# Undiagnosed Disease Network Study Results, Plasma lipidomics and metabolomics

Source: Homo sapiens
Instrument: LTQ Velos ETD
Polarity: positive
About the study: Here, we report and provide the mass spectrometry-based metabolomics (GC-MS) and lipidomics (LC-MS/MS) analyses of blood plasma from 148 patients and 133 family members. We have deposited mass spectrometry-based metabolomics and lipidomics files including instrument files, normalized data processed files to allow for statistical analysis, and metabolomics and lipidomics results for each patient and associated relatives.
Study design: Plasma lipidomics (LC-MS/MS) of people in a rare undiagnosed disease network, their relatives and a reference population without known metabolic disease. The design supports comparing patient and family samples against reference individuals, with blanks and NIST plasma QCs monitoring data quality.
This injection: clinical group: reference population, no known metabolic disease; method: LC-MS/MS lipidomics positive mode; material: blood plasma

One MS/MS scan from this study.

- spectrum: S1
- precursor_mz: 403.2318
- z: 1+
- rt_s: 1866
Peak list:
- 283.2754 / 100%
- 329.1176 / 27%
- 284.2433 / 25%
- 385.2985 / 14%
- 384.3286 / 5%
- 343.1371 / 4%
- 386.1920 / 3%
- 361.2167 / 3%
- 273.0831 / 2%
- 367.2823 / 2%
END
Best ion formula, uncertain: C20H35O8+. This scan alone may not settle the call. Some main peaks are unassigned, so the spectrum may be mixed.
